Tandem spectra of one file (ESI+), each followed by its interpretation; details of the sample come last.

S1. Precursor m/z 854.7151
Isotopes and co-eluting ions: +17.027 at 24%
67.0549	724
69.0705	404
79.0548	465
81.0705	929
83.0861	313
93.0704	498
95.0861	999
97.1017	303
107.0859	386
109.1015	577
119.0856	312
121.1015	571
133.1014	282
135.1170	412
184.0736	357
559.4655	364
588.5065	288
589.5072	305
Small ions: 135.1170 C10H15+, 133.1014 C10H13+, 121.1015 C9H13+, 119.0856 C9H11+, 109.1015 C8H13+, 107.0859 C8H11+, 97.1017 C7H13+, 95.0861 C7H11+, 93.0704 C7H9+, 83.0861 C6H11+, 81.0705 C6H9+, 79.0548 C6H7+, 69.0705 C5H9+, 67.0549 C5H7+. No formula scored well. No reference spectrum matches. Retention 809 s.

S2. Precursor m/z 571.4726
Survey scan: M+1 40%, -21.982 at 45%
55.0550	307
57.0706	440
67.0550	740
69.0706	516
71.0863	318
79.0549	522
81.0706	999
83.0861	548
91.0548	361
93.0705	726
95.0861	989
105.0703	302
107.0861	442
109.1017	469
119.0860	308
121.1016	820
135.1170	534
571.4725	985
Ion formula probably C35H64NaO4+. This ion alone may not settle the call. Retention 860 s.
Peaks:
571.4725 C35H64NaO4+ (precursor)
135.1170 C10H15+
121.1016 C9H13+
119.0860 C9H11+
109.1017 C8H13+
107.0861 C8H11+
105.0703 C8H9+
95.0861 C7H11+
93.0705 C7H9+
91.0548 C7H7+
83.0861 C6H11+
81.0706 C6H9+
79.0549 C6H7+
71.0863 C5H11+
69.0706 C5H9+
67.0550 C5H7+
57.0706 C4H9+
55.0550 C4H7+

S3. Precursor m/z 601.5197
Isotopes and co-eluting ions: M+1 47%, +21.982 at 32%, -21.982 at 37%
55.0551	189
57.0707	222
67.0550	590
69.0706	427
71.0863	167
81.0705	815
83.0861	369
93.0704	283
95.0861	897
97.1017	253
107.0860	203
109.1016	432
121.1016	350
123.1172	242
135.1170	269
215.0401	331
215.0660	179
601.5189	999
C39H69O4+; most likely C39H70O5 as [M+H-H2O]+. No structure assigned. Retention 1053 s.
Peaks:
601.5189 C39H69O4+ (precursor)
135.1170 C10H15+
123.1172 C9H15+
121.1016 C9H13+
109.1016 C8H13+
107.0860 C8H11+
97.1017 C7H13+
95.0861 C7H11+
93.0704 C7H9+
83.0861 C6H11+
81.0705 C6H9+
71.0863 C5H11+
69.0706 C5H9+
67.0550 C5H7+
57.0707 C4H9+
55.0551 C4H7+

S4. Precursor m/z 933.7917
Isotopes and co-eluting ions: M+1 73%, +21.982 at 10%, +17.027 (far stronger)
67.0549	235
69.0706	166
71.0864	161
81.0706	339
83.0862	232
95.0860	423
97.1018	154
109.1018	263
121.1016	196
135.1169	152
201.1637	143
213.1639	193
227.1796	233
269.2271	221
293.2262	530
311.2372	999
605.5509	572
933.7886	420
The ion is C61H105O6+. Retention 900 s.
Peaks:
933.7886 C61H105O6+ (precursor)
605.5509 C39H73O4+
269.2271 C20H29+
227.1796 C17H23+
213.1639 C16H21+
135.1169 C10H15+
121.1016 C9H13+
109.1018 C8H13+
97.1018 C7H13+
95.0860 C7H11+
83.0862 C6H11+
81.0706 C6H9+
71.0864 C5H11+
69.0706 C5H9+
67.0549 C5H7+

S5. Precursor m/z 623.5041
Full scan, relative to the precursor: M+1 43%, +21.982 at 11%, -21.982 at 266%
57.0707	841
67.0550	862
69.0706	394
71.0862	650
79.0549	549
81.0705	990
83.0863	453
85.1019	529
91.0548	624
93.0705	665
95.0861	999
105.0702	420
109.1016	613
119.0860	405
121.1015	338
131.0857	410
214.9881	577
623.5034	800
Ion formula probably C41H67O4+. Retention 1063 s.
Peaks:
623.5034 C41H67O4+ (precursor)
131.0857 C10H11+
121.1015 C9H13+
119.0860 C9H11+
109.1016 C8H13+
105.0702 C8H9+
95.0861 C7H11+
93.0705 C7H9+
91.0548 C7H7+
85.1019 C6H13+
83.0863 C6H11+
81.0705 C6H9+
79.0549 C6H7+
71.0862 C5H11+
69.0706 C5H9+
67.0550 C5H7+
57.0707 C4H9+

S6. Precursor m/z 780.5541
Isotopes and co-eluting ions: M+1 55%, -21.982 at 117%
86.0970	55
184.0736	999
Ion formula probably C42H80NNaO8P+. Class: Glycerophospholipids. This ion alone may not settle the call. Retention 1136 s.
Peaks:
86.0970 C5H12N+

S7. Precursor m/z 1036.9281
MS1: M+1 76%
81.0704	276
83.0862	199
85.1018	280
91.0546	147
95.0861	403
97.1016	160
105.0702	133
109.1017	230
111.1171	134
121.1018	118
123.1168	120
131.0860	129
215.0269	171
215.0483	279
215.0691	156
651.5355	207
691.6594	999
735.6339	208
The ion is C67H122NO6+. Retention 1003 s.
Peaks:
735.6339 C49H83O4+
651.5355 C43H71O4+
131.0860 C10H11+
123.1168 C9H15+
121.1018 C9H13+
111.1171 C8H15+
109.1017 C8H13+
105.0702 C8H9+
97.1016 C7H13+
95.0861 C7H11+
91.0546 C7H7+
85.1018 C6H13+
83.0862 C6H11+
81.0704 C6H9+

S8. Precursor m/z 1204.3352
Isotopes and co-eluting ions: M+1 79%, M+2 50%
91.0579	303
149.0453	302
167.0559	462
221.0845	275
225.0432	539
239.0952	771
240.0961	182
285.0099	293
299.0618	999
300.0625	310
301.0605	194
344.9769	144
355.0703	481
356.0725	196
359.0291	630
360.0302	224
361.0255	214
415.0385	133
Reads as siloxane background ion. Retention 1152 s.

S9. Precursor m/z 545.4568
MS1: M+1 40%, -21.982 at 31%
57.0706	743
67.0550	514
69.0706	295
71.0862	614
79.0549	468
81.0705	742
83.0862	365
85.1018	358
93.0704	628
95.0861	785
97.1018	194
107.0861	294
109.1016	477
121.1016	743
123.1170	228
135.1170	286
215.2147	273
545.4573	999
Ion formula probably C35H61O4+. Retention 859 s.
Peaks:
545.4573 C35H61O4+ (precursor)
135.1170 C10H15+
123.1170 C9H15+
121.1016 C9H13+
109.1016 C8H13+
107.0861 C8H11+
97.1018 C7H13+
95.0861 C7H11+
93.0704 C7H9+
85.1018 C6H13+
83.0862 C6H11+
81.0705 C6H9+
79.0549 C6H7+
71.0862 C5H11+
69.0706 C5H9+
67.0550 C5H7+
57.0706 C4H9+

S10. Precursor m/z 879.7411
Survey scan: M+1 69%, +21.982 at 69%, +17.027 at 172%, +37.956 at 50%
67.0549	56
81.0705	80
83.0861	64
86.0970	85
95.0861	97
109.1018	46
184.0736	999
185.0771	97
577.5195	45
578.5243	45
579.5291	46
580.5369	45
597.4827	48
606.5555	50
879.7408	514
Small ions: 95.0861 C7H11+, 86.0970 C5H12N+, 83.0861 C6H11+, 81.0705 C6H9+, 67.0549 C5H7+. No formula scored well. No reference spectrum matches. Retention 1097 s.

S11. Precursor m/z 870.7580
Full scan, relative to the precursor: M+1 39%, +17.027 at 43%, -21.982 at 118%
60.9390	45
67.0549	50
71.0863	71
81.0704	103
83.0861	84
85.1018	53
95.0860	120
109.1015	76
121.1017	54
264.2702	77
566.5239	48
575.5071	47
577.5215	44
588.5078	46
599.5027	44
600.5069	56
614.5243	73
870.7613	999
Ion formula probably C54H102NaO6+. Retention 928 s.

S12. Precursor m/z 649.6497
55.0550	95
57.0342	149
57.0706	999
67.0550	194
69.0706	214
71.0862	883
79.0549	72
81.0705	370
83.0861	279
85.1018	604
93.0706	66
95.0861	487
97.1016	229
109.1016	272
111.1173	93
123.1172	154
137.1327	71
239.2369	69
Candidate ion formulas, none certain: C43H85O3+ 0.93. If right, neutral C43H84O3, [M+H]+. If C43H85O3+: fragments: 137.1327 C10H17+, 123.1172 C9H15+, 111.1173 C8H15+, 109.1016 C8H13+, 97.1016 C7H13+, 95.0861 C7H11+, 93.0706 C7H9+, 85.1018 C6H13+, 83.0861 C6H11+, 81.0705 C6H9+, 79.0549 C6H7+, 71.0862 C5H11+, 69.0706 C5H9+, 67.0550 C5H7+, 57.0706 C4H9+, 57.0342 C3H5O+, 55.0550 C4H7+. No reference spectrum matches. The spectrum may be mixed. Retention 1043 s.

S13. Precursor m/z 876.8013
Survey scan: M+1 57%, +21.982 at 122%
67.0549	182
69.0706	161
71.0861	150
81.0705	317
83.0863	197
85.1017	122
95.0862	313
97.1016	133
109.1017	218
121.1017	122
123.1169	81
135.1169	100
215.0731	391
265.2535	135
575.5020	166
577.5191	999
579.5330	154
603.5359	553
The ion is C55H106NO6+. Retention 1041 s.
Peaks:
603.5359 C39H71O4+
265.2535 C18H33O+
135.1169 C10H15+
123.1169 C9H15+
121.1017 C9H13+
109.1017 C8H13+
97.1016 C7H13+
95.0862 C7H11+
85.1017 C6H13+
83.0863 C6H11+
81.0705 C6H9+
71.0861 C5H11+
69.0706 C5H9+
67.0549 C5H7+

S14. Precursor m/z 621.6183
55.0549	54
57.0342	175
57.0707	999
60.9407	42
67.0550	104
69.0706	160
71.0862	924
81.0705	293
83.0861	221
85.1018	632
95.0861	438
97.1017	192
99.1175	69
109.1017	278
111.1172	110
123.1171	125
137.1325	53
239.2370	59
Candidate ion formulas, none certain: C41H81O3+ 0.93. If right, neutral C41H80O3, [M+H]+. If C41H81O3+: fragments: 137.1325 C10H17+, 123.1171 C9H15+, 111.1172 C8H15+, 109.1017 C8H13+, 99.1175 C7H15+, 97.1017 C7H13+, 95.0861 C7H11+, 85.1018 C6H13+, 83.0861 C6H11+, 81.0705 C6H9+, 71.0862 C5H11+, 69.0706 C5H9+, 67.0550 C5H7+, 57.0707 C4H9+, 57.0342 C3H5O+, 55.0549 C4H7+. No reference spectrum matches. The spectrum may be mixed. Retention 1012 s.

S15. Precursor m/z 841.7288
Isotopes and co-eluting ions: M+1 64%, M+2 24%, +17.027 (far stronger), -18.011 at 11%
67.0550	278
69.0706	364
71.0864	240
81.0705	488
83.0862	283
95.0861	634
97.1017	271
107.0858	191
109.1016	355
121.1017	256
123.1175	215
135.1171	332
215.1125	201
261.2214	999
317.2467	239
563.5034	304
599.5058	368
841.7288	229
The ion is C54H97O6+. Class: Glycerolipids. Retention 861 s.
Peaks:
841.7288 C54H97O6+ (precursor)
599.5058 C39H67O4+
135.1171 C10H15+
123.1175 C9H15+
121.1017 C9H13+
109.1016 C8H13+
107.0858 C8H11+
97.1017 C7H13+
95.0861 C7H11+
83.0862 C6H11+
81.0705 C6H9+
71.0864 C5H11+
69.0706 C5H9+
67.0550 C5H7+

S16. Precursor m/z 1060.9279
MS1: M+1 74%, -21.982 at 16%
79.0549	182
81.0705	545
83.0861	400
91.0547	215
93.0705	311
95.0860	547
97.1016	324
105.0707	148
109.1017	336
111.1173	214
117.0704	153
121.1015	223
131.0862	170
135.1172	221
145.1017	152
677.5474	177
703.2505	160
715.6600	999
The ion is C69H122NO6+. Retention 968 s.
Peaks:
145.1017 C11H13+
135.1172 C10H15+
131.0862 C10H11+
121.1015 C9H13+
117.0704 C9H9+
111.1173 C8H15+
109.1017 C8H13+
105.0707 C8H9+
97.1016 C7H13+
95.0860 C7H11+
93.0705 C7H9+
91.0547 C7H7+
83.0861 C6H11+
81.0705 C6H9+
79.0549 C6H7+

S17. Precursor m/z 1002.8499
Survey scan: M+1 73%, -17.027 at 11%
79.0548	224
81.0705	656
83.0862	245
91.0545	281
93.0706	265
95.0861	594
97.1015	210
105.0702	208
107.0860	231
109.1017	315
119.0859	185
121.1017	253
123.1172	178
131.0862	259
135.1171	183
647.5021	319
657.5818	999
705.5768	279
The ion is C65H112NO6+. Retention 901 s.
Peaks:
135.1171 C10H15+
131.0862 C10H11+
123.1172 C9H15+
121.1017 C9H13+
119.0859 C9H11+
109.1017 C8H13+
107.0860 C8H11+
105.0702 C8H9+
97.1015 C7H13+
95.0861 C7H11+
93.0706 C7H9+
91.0545 C7H7+
83.0862 C6H11+
81.0705 C6H9+
79.0548 C6H7+

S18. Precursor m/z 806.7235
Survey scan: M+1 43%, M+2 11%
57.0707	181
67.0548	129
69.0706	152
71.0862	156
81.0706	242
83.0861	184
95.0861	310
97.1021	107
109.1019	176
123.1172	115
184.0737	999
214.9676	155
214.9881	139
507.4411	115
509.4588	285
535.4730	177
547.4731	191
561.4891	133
Small ions: 123.1172 C9H15+, 109.1019 C8H13+, 97.1021 C7H13+, 95.0861 C7H11+, 83.0861 C6H11+, 81.0706 C6H9+, 71.0862 C5H11+, 69.0706 C5H9+, 67.0548 C5H7+, 57.0707 C4H9+. No formula scored well. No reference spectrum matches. Retention 856 s.

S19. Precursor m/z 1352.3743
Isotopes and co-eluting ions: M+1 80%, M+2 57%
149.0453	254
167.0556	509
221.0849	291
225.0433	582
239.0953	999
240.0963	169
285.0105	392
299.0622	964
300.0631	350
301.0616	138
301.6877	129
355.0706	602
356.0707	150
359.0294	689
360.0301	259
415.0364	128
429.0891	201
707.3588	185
Reads as siloxane background ion. Retention 1131 s.

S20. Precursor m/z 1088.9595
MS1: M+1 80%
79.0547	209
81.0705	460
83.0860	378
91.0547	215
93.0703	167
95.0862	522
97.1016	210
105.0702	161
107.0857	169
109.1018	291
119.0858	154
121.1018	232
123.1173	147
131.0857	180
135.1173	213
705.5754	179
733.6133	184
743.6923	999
C71H126NO6+; most likely C71H122O6 as [M+NH4]+. No structure assigned. Retention 996 s.
Peaks:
743.6923 C49H91O4+
135.1173 C10H15+
131.0857 C10H11+
123.1173 C9H15+
121.1018 C9H13+
119.0858 C9H11+
109.1018 C8H13+
107.0857 C8H11+
105.0702 C8H9+
97.1016 C7H13+
95.0862 C7H11+
93.0703 C7H9+
91.0547 C7H7+
83.0860 C6H11+
81.0705 C6H9+
79.0547 C6H7+

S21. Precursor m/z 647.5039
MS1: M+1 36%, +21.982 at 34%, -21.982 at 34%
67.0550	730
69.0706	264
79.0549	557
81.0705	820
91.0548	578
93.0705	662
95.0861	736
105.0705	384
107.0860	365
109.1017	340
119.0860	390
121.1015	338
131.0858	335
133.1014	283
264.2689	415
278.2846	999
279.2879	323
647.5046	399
Ion formula probably C43H67O4+. Retention 809 s.
Peaks:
647.5046 C43H67O4+ (precursor)
133.1014 C10H13+
131.0858 C10H11+
121.1015 C9H13+
119.0860 C9H11+
109.1017 C8H13+
107.0860 C8H11+
105.0705 C8H9+
95.0861 C7H11+
93.0705 C7H9+
91.0548 C7H7+
81.0705 C6H9+
79.0549 C6H7+
69.0706 C5H9+
67.0550 C5H7+

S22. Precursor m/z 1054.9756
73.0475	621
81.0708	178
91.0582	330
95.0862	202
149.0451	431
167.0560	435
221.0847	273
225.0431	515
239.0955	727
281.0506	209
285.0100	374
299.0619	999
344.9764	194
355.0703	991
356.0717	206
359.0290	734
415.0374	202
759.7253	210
Small ions: 149.0451 C5H9O5+, 95.0862 C7H11+, 81.0708 C6H9+. No formula scored well. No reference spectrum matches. The spectrum may be mixed. Retention 1047 s.

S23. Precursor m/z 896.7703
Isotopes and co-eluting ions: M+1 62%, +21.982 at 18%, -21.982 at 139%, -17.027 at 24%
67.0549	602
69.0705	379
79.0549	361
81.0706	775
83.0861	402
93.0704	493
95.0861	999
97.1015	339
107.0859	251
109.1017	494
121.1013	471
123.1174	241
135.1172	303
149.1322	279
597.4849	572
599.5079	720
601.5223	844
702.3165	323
Ion formula probably C55H103NNaO6+. This ion alone may not settle the call. Retention 989 s.
Peaks:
601.5223 C39H69O4+
599.5079 C39H67O4+
149.1322 C11H17+
135.1172 C10H15+
123.1174 C9H15+
121.1013 C9H13+
109.1017 C8H13+
107.0859 C8H11+
97.1015 C7H13+
95.0861 C7H11+
93.0704 C7H9+
83.0861 C6H11+
81.0706 C6H9+
79.0549 C6H7+
69.0705 C5H9+
67.0549 C5H7+

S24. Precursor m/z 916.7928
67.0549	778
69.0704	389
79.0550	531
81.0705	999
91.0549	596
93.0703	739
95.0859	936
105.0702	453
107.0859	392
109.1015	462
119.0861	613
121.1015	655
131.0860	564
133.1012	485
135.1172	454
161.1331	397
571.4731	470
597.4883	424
C57H106NO7+; most likely C57H102O7 as [M+NH4]+. No structure assigned. The spectrum may be mixed. Retention 812 s.
Peaks:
571.4731 C37H63O4+
161.1331 C12H17+
135.1172 C10H15+
133.1012 C10H13+
131.0860 C10H11+
121.1015 C9H13+
119.0861 C9H11+
109.1015 C8H13+
107.0859 C8H11+
105.0702 C8H9+
95.0859 C7H11+
93.0703 C7H9+
91.0549 C7H7+
81.0705 C6H9+
79.0550 C6H7+
69.0704 C5H9+
67.0549 C5H7+

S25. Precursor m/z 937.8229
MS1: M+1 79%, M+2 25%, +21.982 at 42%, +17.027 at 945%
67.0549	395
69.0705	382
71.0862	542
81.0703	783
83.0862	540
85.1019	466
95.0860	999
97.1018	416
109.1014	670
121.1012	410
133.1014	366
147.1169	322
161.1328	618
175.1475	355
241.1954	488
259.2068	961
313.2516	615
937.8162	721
Small ions: 161.1328 C12H17+, 147.1169 C11H15+, 133.1014 C10H13+, 121.1012 C9H13+, 109.1014 C8H13+, 97.1018 C7H13+, 95.0860 C7H11+, 85.1019 C6H13+, 83.0862 C6H11+, 81.0703 C6H9+, 71.0862 C5H11+, 69.0705 C5H9+, 67.0549 C5H7+. No formula scored well. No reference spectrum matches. Retention 932 s.

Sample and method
Sample origin: Danio rerio
Acquired on: Thermo Q Exactive HF-X Orbitrap
Method: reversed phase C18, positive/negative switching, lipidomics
Material: muscle
Genotype: tango2 mutant
Time: 4 weeks
Run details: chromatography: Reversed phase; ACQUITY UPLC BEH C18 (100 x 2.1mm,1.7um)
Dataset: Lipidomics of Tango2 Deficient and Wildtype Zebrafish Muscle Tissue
